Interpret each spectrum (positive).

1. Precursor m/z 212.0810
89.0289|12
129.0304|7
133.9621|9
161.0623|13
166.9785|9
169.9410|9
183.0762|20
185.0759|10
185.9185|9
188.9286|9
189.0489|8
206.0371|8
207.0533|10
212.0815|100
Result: Ion formula probably C12H10N3O+. A better scan would help confirm this. Eluted at 2.5 min.

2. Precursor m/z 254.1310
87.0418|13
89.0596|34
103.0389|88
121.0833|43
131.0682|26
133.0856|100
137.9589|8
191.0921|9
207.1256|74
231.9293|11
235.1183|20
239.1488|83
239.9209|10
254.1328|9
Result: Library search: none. No formula scored well. Eluted at 1.9 min.

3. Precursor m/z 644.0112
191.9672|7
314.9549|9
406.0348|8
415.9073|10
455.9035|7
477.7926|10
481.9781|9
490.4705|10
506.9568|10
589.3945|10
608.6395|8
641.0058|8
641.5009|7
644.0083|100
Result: Reads as inorganic or metal-containing ion. Eluted at 1.8 min.

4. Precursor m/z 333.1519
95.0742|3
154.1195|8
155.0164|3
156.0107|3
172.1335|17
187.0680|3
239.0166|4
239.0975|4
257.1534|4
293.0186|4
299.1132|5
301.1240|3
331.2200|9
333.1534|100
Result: Ion formula C13H26NaO8+; adduct and structure open. This ion alone may not settle the call. Eluted at 2.5 min.

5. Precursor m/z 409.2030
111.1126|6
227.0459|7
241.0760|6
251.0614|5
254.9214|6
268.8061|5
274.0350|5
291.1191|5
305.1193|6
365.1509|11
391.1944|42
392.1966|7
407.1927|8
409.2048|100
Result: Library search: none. Tentative formulas, best first: C23H26FN4O2+, score 0.39. Eluted at 2.4 min.

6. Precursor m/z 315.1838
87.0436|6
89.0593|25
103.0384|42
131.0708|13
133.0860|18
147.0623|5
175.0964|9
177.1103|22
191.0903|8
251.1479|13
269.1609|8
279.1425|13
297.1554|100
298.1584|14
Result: Likely magnesium adduct ion: MgC15H31O3S+. Eluted at 2.2 min.

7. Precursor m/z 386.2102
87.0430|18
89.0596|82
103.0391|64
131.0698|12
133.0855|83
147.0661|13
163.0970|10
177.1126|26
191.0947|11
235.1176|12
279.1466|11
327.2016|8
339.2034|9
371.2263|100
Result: Likely magnesium adduct ion: MgC13H34N2O9+. Eluted at 2.5 min.

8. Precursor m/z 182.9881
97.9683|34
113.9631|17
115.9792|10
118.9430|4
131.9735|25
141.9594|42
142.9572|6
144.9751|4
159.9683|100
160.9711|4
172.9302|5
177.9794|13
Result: Reads as inorganic or metal-containing ion. Eluted at 1.3 min.

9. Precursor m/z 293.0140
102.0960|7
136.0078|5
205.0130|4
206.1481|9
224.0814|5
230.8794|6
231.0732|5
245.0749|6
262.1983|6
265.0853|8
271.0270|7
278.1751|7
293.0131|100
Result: Ion formula probably C9H10N4NaO2S2+. A better scan would help confirm this. Eluted at 2.5 min.

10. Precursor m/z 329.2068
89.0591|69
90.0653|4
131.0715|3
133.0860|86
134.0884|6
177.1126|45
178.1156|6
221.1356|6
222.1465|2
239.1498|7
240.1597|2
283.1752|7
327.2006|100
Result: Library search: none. No formula scored well. Low-mass fragments fit 133.0860 C6H13O3+, 89.0591 C4H9O2+. Eluted at 2.4 min.

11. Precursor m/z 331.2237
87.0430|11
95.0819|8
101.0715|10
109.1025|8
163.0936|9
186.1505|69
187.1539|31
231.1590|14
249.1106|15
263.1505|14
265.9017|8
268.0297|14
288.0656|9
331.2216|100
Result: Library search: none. No formula scored well. Low-mass fragments fit 101.0715 C4H9N2O+, 87.0430 C4H7O2+. Eluted at 2.3 min.

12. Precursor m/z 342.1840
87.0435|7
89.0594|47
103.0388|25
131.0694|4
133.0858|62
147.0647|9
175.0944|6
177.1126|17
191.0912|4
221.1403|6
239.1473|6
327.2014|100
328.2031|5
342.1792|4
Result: Likely magnesium adduct ion: MgC18H28N3S+. Eluted at 2.4 min.

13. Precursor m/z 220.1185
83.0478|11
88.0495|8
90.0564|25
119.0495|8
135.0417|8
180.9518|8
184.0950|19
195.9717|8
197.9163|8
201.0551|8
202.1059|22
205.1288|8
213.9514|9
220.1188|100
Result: Ion formula C9H18NO5+; adduct and structure open. Eluted at 0.9 min.

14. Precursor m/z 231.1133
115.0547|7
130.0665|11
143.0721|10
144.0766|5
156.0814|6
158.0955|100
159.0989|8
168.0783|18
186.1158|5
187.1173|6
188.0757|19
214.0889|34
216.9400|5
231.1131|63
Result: [M+H]+ of C13H14N2O2, probably Tetrahydroharman-3-carboxylic acid, CC1NC(C(=O)O)Cc2c1[nH]c1ccccc21. A better scan would help confirm this. Eluted at 2.2 min.
Possible structures for C13H14N2O2 [M+H]+ (probability): Tetrahydroharman-3-carboxylic acid, CC1NC(C(=O)O)Cc2c1[nH]c1ccccc21 (0.80); not listed (0.20)
Assigned peaks: 115.0547 C9H7+ loss of C4H8N2O2; 156.0814 C11H10N+ loss of C2H5NO2; 158.0955 C11H12N+ loss of C2H3NO2; 231.1131 C13H15N2O2+ (precursor)

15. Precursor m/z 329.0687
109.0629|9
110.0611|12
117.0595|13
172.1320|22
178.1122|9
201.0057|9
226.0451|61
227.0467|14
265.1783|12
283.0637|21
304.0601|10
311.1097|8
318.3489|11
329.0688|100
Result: Ion formula probably C15H13N4O3S+. A better scan would help confirm this. Eluted at 2.6 min.

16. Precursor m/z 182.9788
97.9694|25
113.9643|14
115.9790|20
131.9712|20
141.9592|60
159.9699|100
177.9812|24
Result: Reads as inorganic or metal-containing ion. Eluted at 1.1 min.

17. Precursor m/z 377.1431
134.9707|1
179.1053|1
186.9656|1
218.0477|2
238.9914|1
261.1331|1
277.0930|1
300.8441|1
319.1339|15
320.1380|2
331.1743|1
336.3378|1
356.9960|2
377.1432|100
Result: Ion formula probably C14H26NaO10+. A better scan would help confirm this. Eluted at 2.4 min.
Assigned peaks: 179.1053 C11H15O2+ loss of C3H11NaO8; 261.1331 C12H21O6+ loss of C2H5NaO4; 277.0930 C11H17O8+ loss of C3H9NaO2; 319.1339 C12H24NaO8+ loss of C2H2O2; 377.1432 C14H26NaO10+ (precursor)

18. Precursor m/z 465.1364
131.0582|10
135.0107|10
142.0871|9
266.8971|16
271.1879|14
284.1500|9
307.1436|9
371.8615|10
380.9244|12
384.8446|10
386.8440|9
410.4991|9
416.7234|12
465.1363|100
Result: Ion formula probably C20H26NaO11+. A better scan would help confirm this. Eluted at 2.1 min.

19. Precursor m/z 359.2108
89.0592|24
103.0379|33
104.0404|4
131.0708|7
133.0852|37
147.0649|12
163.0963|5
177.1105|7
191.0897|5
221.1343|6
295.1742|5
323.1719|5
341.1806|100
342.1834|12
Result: Likely magnesium adduct ion: MgC17H35O4S+. Eluted at 2.4 min.

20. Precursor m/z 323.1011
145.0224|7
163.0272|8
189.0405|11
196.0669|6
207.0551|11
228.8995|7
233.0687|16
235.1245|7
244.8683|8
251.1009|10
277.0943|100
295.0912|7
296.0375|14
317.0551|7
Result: Reads as metal adduct ion. Eluted at 1.9 min.

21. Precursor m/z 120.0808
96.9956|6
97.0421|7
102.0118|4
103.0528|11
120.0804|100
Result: Ion formula probably C8H10N+. Possibly formed in the source. Eluted at 0.7 min.

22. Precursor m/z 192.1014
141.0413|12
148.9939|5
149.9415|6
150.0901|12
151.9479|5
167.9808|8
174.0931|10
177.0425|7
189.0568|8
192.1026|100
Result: Ion formula probably C11H14NO2+. Eluted at 2.4 min.

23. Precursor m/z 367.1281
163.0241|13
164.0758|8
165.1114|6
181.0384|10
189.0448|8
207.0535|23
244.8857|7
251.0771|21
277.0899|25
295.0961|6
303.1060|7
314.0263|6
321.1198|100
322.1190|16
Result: Ion formula probably C20H19N2O5+. A better scan would help confirm this. Eluted at 2.2 min.

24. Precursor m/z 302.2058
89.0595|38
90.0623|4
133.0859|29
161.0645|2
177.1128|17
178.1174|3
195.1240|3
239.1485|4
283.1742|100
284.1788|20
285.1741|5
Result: Likely magnesium adduct ion: MgC16H31O2Na+. Eluted at 2.2 min.

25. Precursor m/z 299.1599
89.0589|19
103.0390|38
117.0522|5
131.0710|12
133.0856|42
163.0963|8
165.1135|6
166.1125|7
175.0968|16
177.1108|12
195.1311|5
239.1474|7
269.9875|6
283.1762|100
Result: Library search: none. No formula scored well. Low-mass fragments fit 131.0710 C6H11O3+, 103.0390 C4H7O3+, 89.0589 C4H9O2+. Eluted at 2.2 min.

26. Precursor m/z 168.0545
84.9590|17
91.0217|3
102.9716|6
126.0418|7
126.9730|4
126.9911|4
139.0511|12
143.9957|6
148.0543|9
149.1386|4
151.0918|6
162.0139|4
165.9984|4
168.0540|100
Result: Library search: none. No formula scored well. Eluted at 2.2 min.

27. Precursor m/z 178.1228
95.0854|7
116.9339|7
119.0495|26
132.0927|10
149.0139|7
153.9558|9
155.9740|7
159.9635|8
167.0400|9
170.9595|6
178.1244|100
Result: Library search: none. No formula scored well. Losses from the precursor: C3H9N to 119.0495. Low-mass fragments fit 95.0854 C7H11+. Eluted at 2.6 min.

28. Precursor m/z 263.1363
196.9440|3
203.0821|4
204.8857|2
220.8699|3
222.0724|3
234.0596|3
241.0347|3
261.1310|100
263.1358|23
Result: Ion formula probably C12H20N2NaO3+. This ion alone may not settle the call. Eluted at 1.9 min.

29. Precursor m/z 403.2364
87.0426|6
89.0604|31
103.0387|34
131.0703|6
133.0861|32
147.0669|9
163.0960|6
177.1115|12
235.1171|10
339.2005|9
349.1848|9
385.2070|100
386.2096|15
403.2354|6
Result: Likely magnesium adduct ion: MgC14H36N4O6Na+. Eluted at 2.5 min.

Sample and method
Organism or sample type: Homo sapiens
Mass spectrometer: maXis impact HD
Material: stool (fecal swab)
Method: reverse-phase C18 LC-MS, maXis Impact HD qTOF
Extract: 90% ethanol-water
Project: American Gut Phase 1 - Metabolomics
MassIVE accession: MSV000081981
